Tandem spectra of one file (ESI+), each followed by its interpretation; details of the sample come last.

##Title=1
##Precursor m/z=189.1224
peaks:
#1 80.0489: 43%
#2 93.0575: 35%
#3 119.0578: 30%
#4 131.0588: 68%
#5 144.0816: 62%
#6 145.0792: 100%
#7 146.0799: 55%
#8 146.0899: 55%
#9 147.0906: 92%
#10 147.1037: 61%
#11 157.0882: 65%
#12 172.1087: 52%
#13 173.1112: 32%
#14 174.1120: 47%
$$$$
Tentative composition C8H17N2O3+. May be an in-source fragment. It comes off at 541 s.

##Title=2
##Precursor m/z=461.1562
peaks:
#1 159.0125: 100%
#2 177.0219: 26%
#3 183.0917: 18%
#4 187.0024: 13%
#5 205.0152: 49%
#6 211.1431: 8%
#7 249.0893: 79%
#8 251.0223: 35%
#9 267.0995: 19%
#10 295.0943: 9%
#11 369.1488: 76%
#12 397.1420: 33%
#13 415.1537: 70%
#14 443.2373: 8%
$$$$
Neutral losses: CH2O2 to 415.1537, CH2O2 + H2O to 397.1420. Tentative formulas, best first: C19H29N2O9S+ 0.13. It comes off at 539 s.

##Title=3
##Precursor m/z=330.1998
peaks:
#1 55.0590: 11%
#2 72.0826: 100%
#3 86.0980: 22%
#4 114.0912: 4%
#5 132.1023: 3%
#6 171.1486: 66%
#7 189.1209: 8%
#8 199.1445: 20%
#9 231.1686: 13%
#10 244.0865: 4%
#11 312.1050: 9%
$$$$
Tentative composition C15H28N3O5+. This scan alone may not settle the call. Some main peaks are unassigned, so the spectrum may be mixed. It comes off at 538 s.

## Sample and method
Source given for the study: vinegar
Acquired on: Agilent 5977B,  TripleTOF5600
Material: commercial vinegar
Title: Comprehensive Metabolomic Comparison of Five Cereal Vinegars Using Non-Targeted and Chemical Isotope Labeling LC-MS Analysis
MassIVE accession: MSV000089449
